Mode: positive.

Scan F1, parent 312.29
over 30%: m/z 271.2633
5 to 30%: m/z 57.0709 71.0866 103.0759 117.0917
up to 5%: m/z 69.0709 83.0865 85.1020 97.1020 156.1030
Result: Fragments with one fitting formula: 71.0866 C5H11+, 57.0709 C4H9+. It comes off at 39.1 min.

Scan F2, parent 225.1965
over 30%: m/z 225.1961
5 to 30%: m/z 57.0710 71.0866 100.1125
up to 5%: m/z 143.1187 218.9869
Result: Fragments with one fitting formula: 100.1125 C6H14N+, 71.0866 C5H11+, 57.0710 C4H9+. It comes off at 39.1 min.

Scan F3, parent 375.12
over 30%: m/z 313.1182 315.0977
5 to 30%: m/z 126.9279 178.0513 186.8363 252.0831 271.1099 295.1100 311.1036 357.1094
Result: No confident match or formula. It comes off at 39.1 min.

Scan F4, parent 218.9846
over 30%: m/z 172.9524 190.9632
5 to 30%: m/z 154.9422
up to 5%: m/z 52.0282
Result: Reads as inorganic or metal-containing ion. It comes off at 39.1 min.

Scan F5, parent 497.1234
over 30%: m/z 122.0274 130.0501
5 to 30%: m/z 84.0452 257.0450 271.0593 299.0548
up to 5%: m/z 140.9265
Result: Fragments with one fitting formula: 84.0452 C4H6NO+. It comes off at 39.1 min.

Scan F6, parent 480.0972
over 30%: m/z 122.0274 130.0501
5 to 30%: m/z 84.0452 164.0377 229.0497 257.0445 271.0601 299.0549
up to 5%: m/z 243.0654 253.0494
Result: Fragments with one fitting formula: 84.0452 C4H6NO+. It comes off at 39.1 min.

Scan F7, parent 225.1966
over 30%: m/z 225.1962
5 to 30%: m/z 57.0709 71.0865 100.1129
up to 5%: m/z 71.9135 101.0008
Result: Fragments with one fitting formula: 100.1129 C6H14N+, 71.0865 C5H11+, 57.0709 C4H9+. It comes off at 39.2 min.

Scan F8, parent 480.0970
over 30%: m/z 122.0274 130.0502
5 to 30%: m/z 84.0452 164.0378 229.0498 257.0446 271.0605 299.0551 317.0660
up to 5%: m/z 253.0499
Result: Fragments with one fitting formula: 84.0452 C4H6NO+. It comes off at 39.1 min.

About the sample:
Source: Streptomyces coelicolor
Instrument: Diones UltiMate 3000
Preparation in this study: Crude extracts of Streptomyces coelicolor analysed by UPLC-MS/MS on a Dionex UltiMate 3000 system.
Study: Streptomyces data August 2019
Keywords: Streptomyces
Accession: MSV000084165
